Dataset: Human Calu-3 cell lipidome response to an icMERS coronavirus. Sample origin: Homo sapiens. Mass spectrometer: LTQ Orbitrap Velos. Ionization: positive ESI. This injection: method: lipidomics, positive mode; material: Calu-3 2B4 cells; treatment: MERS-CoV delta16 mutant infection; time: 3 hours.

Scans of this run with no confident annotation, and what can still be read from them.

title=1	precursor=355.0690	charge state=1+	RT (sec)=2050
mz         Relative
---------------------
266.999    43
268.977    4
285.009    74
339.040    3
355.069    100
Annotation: Reads as siloxane background ion.

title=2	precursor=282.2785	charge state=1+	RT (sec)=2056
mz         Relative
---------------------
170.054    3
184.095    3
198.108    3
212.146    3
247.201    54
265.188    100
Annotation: Best ion formula, uncertain: C18H36NO+. Much of the strong signal is not assigned to this ion.

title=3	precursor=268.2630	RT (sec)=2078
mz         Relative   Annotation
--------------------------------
95.085     7          C7H11+
97.064     3          C6H9O+
97.101     10         C7H13+
100.075    3          C5H10NO+
104.992    2
107.085    2          C8H11+
109.101    4          C8H13+
111.080    3          C7H11O+
111.116    6          C8H15+
114.091    6          C6H12NO+
121.101    5          C9H13+
123.117    3          C9H15+
125.096    3          C8H13O+
128.107    7          C7H14NO+
128.953    7
135.117    7          C10H15+
136.061    12
137.132    2          C10H17+
139.112    4          C9H15O+
142.123    4          C8H16NO+
149.132    7
151.148    3          C11H19+
153.163    2          C11H21+
156.138    4          C9H18NO+
163.148    6
177.163    4
179.034    2
184.169    2          C11H22NO+
198.184    2          C12H24NO+
209.915    3
224.979    2
227.925    25
233.226    21         C17H29+
237.921    16
251.236    19         C17H31O+
268.263    100        C17H34NO+ (precursor)
Annotation: The ion is C17H34NO+.

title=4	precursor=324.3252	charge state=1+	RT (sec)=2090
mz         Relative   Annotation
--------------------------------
95.085     7          C7H11+
97.064     3          C6H9O+
97.101     12         C7H13+
100.075    4          C5H10NO+
107.085    2          C8H11+
109.101    7          C8H13+
111.080    3          C7H11O+
111.117    9          C8H15+
114.091    9          C6H12NO+
121.101    6          C9H13+
123.117    5          C9H15+
125.096    4          C8H13O+
125.132    3          C9H17+
128.107    7          C7H14NO+
135.117    9          C10H15+
137.132    3          C10H17+
139.112    4          C9H15O+
142.123    5          C8H16NO+
149.132    8          C11H17+
153.127    3          C10H17O+
156.138    4          C9H18NO+
163.148    6          C12H19+
170.154    4          C10H20NO+
177.164    4          C13H21+
184.169    3          C11H22NO+
191.179    3
198.185    4          C12H24NO+
205.195    2
212.201    3          C13H26NO+
226.216    3          C14H28NO+
240.232    3          C15H30NO+
254.247    3          C16H32NO+
268.263    3          C17H34NO+
289.289    29         C21H37+
307.299    28         C21H39O+
324.325    100        C21H42NO+ (precursor)
Annotation: Ion C21H42NO+, likely [M+H]+ of C21H41NO; structure open. Class: Fatty Acyls.

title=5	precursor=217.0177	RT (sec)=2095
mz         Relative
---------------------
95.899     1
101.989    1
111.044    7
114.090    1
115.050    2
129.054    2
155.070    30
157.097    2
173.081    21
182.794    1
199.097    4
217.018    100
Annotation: No confident formula. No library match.

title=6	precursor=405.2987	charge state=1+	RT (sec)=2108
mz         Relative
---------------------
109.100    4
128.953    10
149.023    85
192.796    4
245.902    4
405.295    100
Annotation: Tentative formulas, best first: C25H41O4+ (51% of fragment height). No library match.

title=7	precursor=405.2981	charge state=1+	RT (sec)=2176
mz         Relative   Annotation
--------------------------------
95.085     7          C7H11+
119.872    4
128.953    9
149.023    100        C8H5O3+
167.000    4
260.314    4
309.277    4
348.934    4
375.054    4
Annotation: Best ion formula, uncertain: C25H41O4+. Class: Benzene and substituted derivatives.

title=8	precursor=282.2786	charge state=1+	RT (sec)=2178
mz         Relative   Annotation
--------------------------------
95.085     8          C7H11+
97.064     3          C6H9O+
97.101     12         C7H13+
100.075    6          C5H10NO+
107.085    3          C8H11+
109.101    7          C8H13+
111.080    5          C7H11O+
111.117    10         C8H15+
114.091    10         C6H12NO+
121.101    7          C9H13+
123.117    5          C9H15+
125.096    5          C8H13O+
125.132    3          C9H17+
128.107    8          C7H14NO+
135.117    11         C10H15+
137.132    3          C10H17+
139.112    5          C9H15O+
142.123    7          C8H16NO+
149.132    11         C11H17+
151.148    3          C11H19+
153.127    4          C10H17O+
156.138    5          C9H18NO+
163.148    7
165.163    2          C12H21+
167.143    3          C11H19O+
170.154    4          C10H20NO+
177.164    5
181.159    2          C12H21O+
184.169    4          C11H22NO+
191.179    4
198.185    4          C12H24NO+
212.201    4          C13H26NO+
226.217    3          C14H28NO+
247.242    36         C18H31+
265.252    32         C18H33O+
282.279    100        C18H36NO+ (precursor)
Annotation: A weak lead: FA 18:1 amide, C18H35NO, [M+H]+.

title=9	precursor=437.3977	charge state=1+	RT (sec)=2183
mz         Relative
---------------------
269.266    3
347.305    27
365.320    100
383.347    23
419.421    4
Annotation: Best ion formula, uncertain: C28H53O3+. A better scan would help confirm this. Much of the strong signal is not assigned to this ion.

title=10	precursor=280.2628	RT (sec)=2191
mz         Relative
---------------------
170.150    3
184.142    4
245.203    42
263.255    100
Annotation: The ion is C18H34NO+. A better scan would help confirm this. Much of the strong signal is not assigned to this ion.

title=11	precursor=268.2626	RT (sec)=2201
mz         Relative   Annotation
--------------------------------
95.085     7          C7H11+
97.064     4          C6H9O+
97.101     14         C7H13+
100.075    6          C5H10NO+
107.084    3          C8H11+
109.101    5          C8H13+
111.080    4          C7H11O+
111.116    7          C8H15+
114.091    11         C6H12NO+
121.101    6          C9H13+
123.117    4          C9H15+
125.096    5          C8H13O+
128.107    8          C7H14NO+
128.953    10
135.117    11         C10H15+
136.062    14
137.133    4          C10H17+
139.111    4          C9H15O+
142.123    3          C8H16NO+
149.132    11
153.127    3          C10H17O+
156.138    4          C9H18NO+
163.148    8
170.153    3          C10H20NO+
177.163    4
179.035    4
184.169    4          C11H22NO+
191.025    2
209.914    6
224.979    3
227.925    37
233.226    21         C17H29+
237.921    21
242.159    2
251.236    15         C17H31O+
268.263    100        C17H34NO+ (precursor)
Annotation: The ion is C17H34NO+.

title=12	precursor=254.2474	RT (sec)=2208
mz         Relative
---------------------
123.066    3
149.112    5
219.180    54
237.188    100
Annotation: The ion is C16H32NO+. A better scan would help confirm this. Much of the strong signal is not assigned to this ion.

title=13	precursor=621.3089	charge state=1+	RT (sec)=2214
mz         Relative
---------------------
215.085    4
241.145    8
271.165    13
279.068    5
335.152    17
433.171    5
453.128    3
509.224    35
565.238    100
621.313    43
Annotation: The ion is C33H51O7P2+. A better scan would help confirm this.

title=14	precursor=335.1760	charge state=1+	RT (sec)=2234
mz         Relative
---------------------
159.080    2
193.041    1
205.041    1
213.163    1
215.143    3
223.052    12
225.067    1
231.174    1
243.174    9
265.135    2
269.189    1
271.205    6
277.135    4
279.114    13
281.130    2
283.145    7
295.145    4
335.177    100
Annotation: Precursor loses C4H8 to 279.114. Tentative formulas, best first: C20H28ClO2+ (100% of fragment height). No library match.

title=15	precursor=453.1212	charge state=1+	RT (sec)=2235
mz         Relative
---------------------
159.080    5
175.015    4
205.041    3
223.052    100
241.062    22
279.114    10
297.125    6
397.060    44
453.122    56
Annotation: Precursor loses C4H8 to 397.060. Tentative formulas, best first: C21H27O7P2+ (100% of fragment height). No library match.
